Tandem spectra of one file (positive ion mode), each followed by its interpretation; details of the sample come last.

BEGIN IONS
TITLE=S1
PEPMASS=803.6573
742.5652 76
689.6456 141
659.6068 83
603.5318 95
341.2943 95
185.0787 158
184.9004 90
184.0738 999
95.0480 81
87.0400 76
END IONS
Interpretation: Best ion formula, uncertain: C45H92N2O7P+. This scan alone may not settle the call. (p = 0.87). RT 565 s.

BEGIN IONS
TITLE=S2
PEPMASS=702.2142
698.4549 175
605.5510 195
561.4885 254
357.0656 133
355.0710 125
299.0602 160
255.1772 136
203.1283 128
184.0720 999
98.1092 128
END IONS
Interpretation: Likely siloxane background ion. This scan alone may not settle the call. (p = 0.93). RT 605 s.

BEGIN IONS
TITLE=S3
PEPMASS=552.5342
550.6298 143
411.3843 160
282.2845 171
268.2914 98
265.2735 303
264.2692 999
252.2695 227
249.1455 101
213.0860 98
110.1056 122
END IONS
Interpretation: C35H70NO3+; most likely C35H69NO3 as [M+H]+. No structure assigned. (p = 0.77). RT 566 s.

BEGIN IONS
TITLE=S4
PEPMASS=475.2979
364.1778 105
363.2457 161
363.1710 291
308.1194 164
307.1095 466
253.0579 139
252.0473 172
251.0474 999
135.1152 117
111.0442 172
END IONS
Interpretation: Peaks explained: 363.1710 C20H28O4P+, 307.1095 C16H20O4P+. Best ion formula, uncertain: C28H44O4P+. Likely class: Organic phosphoric acids and derivatives. (p = 0.81). RT 490 s.
Ranked candidates for C28H43O4P [M+H]+: CC(C)(C)CC(C)(C)c1ccc(OP(=O)(O)Oc2ccc(C(C)(C)CC(C)(C)C)cc2)cc1 (27%) | bis(4-tert-butylphenyl) 2-ethylhexyl phosphate, CCCCC(CC)COP(=O)(Oc1ccc(C(C)(C)C)cc1)Oc1ccc(C(C)(C)C)cc1 (10%) | bis(4-octylphenyl) hydrogen phosphate, CCCCCCCCc1ccc(OP(=O)(O)Oc2ccc(CCCCCCCC)cc2)cc1 (7%) | hexadecyl diphenyl phosphate, CCCCCCCCCCCCCCCCOP(=O)(Oc1ccccc1)Oc1ccccc1 (7%) | 2-hexyldecyl diphenyl phosphate, CCCCCCCCC(CCCCCC)COP(=O)(Oc1ccccc1)Oc1ccccc1 (5%) | something else (44%)

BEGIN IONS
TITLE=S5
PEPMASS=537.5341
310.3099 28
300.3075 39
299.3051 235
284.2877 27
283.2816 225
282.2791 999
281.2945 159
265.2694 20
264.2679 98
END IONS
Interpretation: Tentatively N-[2-(hexadecanoylamino)ethyl]hexadecanamide, CCCCCCCCCCCCCCCC(=O)NCCNC(=O)CCCCCCCCCCCCCCC or a related isomer (C34H68N2O2, [M+H]+). (p = 0.68). RT 631 s.
Ranked candidates for C34H68N2O2 [M+H]+: N-[2-(hexadecanoylamino)ethyl]hexadecanamide, CCCCCCCCCCCCCCCC(=O)NCCNC(=O)CCCCCCCCCCCCCCC (68%) | something else (32%)

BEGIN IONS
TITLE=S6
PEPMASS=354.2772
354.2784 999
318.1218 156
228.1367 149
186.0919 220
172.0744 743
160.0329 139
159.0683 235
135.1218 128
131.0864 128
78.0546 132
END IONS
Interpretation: Best ion formula, uncertain: C24H36NO+. This scan alone may not settle the call. (p = 0.72). RT 496 s.

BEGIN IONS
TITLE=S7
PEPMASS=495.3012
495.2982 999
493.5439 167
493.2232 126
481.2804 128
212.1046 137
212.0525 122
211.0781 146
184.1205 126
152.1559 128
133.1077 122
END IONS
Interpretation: Composition C29H45NaO3P+; not identified further. Another ion of the same compound would help confirm this. RT 587 s.

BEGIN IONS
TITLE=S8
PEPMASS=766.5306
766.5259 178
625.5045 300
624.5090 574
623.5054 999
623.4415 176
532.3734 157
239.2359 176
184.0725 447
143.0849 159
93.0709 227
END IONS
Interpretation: Fragments with one fitting formula: 93.0709 C7H9+. No formula scored well. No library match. RT 569 s.

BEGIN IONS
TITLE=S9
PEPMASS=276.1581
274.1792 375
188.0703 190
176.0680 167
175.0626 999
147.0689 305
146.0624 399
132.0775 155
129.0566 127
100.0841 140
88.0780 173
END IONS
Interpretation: Best ion formula, uncertain: C16H22NO3+. (p = 0.57). RT 623 s.

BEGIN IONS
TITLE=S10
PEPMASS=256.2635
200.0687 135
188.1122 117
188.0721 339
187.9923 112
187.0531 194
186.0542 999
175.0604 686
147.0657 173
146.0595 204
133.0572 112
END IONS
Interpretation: Best ion formula, uncertain: C16H34NO+. Much of the strong signal is not assigned to this ion. RT 621 s.

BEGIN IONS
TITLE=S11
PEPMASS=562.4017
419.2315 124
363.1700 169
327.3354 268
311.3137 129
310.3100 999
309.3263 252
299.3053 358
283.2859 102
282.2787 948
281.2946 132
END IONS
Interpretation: Fragment formulas: 363.1700 C20H28O4P+, 310.3100 C20H40NO+, 282.2787 C18H36NO+. Best ion formula, uncertain: C33H57NO4P+. (p = 0.52). RT 622 s.
Ranked candidates for C33H53O4P [M+NH4]+: bis(2,4-ditert-butylphenyl) pentyl phosphate, CCCCCOP(=O)(Oc1ccc(C(C)(C)C)cc1C(C)(C)C)Oc1ccc(C(C)(C)C)cc1C(C)(C)C (12%) | something else (88%)

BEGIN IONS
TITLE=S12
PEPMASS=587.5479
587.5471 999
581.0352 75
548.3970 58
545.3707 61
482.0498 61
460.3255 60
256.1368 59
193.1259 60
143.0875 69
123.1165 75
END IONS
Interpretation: Composition C36H72N2NaO2+; not identified further. Another ion of the same compound would help confirm this. RT 626 s.

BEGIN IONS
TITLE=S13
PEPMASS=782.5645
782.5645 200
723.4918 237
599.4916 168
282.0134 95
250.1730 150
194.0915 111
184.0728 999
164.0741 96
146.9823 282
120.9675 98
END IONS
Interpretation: Precursor loses C3H9N to 723.4918. Peaks explained: 723.4918 C39H73NaO8P+, 146.9823 C2H5NaO4P+, 120.9675 C2H2O4P+. Best ion formula, uncertain: C42H82NNaO8P+. (p = 0.66). RT 546 s.

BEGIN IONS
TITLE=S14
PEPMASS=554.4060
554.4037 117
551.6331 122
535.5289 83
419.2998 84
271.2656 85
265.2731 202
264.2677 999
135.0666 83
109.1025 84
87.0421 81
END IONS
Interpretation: Fragments with one fitting formula: 109.1025 C8H13+. No formula scored well. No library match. RT 576 s.

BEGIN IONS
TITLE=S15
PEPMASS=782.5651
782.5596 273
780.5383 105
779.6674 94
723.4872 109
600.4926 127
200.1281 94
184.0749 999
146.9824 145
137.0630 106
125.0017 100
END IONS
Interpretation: Precursor loses C3H9N to 723.4872. Tentatively the lipid PC 36:4 (C44H80NO8P, [M+H]+). (p = 0.57). RT 569 s.

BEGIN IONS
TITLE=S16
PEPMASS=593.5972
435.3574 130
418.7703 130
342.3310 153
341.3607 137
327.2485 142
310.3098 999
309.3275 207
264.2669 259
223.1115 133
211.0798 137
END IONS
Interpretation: Assigned ions: 310.3098 C20H40NO+, 309.3275 C20H41N2+, 264.2669 C18H34N+. Best ion formula, uncertain: C38H77N2O2+. RT 641 s.

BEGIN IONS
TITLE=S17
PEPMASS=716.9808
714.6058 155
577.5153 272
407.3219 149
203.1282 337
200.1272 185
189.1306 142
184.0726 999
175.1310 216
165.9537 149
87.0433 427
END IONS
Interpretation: Fragments with one fitting formula: 87.0433 C4H7O2+. No formula scored well. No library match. RT 600 s.

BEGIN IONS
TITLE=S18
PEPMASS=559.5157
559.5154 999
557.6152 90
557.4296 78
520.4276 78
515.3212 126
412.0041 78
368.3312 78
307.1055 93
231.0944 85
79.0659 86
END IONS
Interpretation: Best ion formula, uncertain: C34H68N2NaO2+. Another ion of the same compound would help confirm this. RT 626 s.

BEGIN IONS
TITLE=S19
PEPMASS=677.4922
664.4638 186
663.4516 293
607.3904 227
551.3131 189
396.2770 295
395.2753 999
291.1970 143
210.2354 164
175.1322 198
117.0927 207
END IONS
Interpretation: No formula scored well. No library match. RT 547 s.

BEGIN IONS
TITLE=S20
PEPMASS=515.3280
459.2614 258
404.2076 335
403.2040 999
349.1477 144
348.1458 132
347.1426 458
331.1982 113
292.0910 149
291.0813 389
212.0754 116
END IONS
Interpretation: Best ion formula, uncertain: C31H48O4P+. This scan alone may not settle the call. RT 573 s.

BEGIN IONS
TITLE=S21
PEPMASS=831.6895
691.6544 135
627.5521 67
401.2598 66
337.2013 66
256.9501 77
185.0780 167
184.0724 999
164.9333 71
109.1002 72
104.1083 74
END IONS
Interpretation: Best ion formula, uncertain: C47H96N2O7P+. This scan alone may not settle the call. (p = 0.73). RT 487 s.

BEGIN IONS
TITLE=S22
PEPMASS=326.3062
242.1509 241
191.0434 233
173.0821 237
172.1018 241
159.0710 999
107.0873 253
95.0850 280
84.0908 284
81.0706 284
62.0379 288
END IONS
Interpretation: Assigned ions: 95.0850 C7H11+, 81.0706 C6H9+. Best ion formula, uncertain: C20H40NO2+. Much of the strong signal is not assigned to this ion. RT 485 s.

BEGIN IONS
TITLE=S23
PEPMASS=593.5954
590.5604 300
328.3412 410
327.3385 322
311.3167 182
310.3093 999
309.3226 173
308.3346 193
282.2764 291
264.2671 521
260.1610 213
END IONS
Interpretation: Peaks explained: 327.3385 C20H43N2O+, 310.3093 C20H40NO+, 264.2671 C18H34N+. Best ion formula, uncertain: C38H77N2O2+. Much of the strong signal is not assigned to this ion. RT 604 s.

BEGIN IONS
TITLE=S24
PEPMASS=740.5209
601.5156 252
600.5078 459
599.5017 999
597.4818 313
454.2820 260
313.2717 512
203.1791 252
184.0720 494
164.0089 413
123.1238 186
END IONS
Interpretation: Precursor loses C2H8NO4P to 599.5017. Main product ions: 599.5017 C39H67O4+, 313.2717 C19H37O3+. Best ion formula, uncertain: C41H75NO8P+. (p = 0.89). RT 626 s.

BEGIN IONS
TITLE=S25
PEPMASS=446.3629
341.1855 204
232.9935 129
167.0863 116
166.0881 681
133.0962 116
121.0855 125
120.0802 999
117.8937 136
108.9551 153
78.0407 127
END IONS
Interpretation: Fragment formulas: 167.0863 C13H11+, 120.0802 C8H10N+. C28H48NO3+; most likely C28H47NO3 as [M+H]+. No structure assigned. Much of the strong signal is not assigned to this ion. RT 590 s.

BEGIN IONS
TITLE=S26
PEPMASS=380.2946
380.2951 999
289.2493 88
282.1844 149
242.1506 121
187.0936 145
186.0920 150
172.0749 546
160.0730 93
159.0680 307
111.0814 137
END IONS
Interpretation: Best ion formula, uncertain: C26H38NO+. This scan alone may not settle the call. RT 498 s.

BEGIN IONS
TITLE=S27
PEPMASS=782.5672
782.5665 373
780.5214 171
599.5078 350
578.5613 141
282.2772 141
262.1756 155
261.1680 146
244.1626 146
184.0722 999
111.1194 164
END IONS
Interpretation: Peaks explained: 261.1680 C13H25O5+, 184.0722 C5H15NO4P+. Best ion formula, uncertain: C44H81NO8P+. (p = 0.74). RT 610 s.

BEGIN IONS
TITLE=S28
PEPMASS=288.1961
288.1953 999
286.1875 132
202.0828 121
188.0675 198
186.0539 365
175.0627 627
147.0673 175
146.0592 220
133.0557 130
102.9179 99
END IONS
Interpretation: Composition C18H26NO2+; not identified further. RT 556 s.

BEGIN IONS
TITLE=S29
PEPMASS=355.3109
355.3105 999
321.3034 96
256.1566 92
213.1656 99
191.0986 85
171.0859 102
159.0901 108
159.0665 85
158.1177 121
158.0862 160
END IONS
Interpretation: Best ion formula, uncertain: C24H39N2+. This scan alone may not settle the call. RT 643 s.

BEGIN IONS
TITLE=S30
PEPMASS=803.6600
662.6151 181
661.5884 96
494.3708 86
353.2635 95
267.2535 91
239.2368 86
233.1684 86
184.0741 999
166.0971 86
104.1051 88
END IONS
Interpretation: Fragment formulas: 661.5884 C39H82O5P+, 184.0741 C5H15NO4P+. Tentatively the lipid SM 40:1;O3 (C45H91N2O7P, [M+H]+). (p = 0.57). RT 526 s.

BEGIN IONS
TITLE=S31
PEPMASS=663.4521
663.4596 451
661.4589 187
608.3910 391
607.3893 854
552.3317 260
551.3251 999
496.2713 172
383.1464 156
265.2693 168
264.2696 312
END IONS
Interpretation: Precursor loses C4H8 to 607.3893. Fragment formulas: 607.3893 C38H56O4P+, 551.3251 C34H48O4P+. C42H64O4P+; most likely C42H63O4P as [M+H]+. No structure assigned. RT 596 s.

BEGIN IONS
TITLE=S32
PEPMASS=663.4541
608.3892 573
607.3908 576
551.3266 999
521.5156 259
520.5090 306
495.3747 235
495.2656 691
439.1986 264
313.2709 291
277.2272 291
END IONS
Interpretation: Precursor loses C4H8 to 607.3908. Assigned ions: 551.3266 C34H48O4P+, 495.2656 C30H40O4P+. Tentatively Tris(2,4-di-tert-butylphenyl)phosphate, CC(C)(C)c1ccc(OP(=O)(Oc2ccc(C(C)(C)C)cc2C(C)(C)C)Oc2ccc(C(C)(C)C)cc2C(C)(C)C)c(C(C)(C)C)c1 or a related isomer (C42H63O4P, [M+H]+). Much of the strong signal is not assigned to this ion. RT 568 s.

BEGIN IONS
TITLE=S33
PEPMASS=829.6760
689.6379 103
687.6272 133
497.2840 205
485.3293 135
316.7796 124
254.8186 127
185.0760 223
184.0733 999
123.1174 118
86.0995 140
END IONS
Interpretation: Best ion formula, uncertain: C47H94N2O7P+. This scan alone may not settle the call. (p = 0.73). RT 496 s.

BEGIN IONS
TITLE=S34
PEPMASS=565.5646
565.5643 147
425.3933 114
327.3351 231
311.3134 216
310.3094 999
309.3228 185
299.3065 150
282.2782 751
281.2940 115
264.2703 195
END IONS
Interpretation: Fragment formulas: 327.3351 C20H43N2O+, 310.3094 C20H40NO+, 299.3065 C18H39N2O+, 282.2782 C18H36NO+, 281.2940 C18H37N2+, 264.2703 C18H34N+. Likely N-[2-(hexadecanoylamino)ethyl]octadecanamide, CCCCCCCCCCCCCCCCCC(=O)NCCNC(=O)CCCCCCCCCCCCCCC or a close isomer (C36H72N2O2, [M+H]+). Likely class: Fatty Acyls. (p = 0.74). RT 613 s.
Ranked candidates for C36H72N2O2 [M+H]+: N-[2-(hexadecanoylamino)ethyl]octadecanamide, CCCCCCCCCCCCCCCCCC(=O)NCCNC(=O)CCCCCCCCCCCCCCC (74%) | something else (26%)

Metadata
Study organism: Homo sapiens
Mass spectrometer: maXis
Preparation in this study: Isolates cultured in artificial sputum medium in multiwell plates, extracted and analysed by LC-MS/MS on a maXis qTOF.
Material: culture
Medium: artificial sputum medium
Dataset: CF Strains ASM Media
Keywords: Cystic Fibrosis, isolates, pathogen
MassIVE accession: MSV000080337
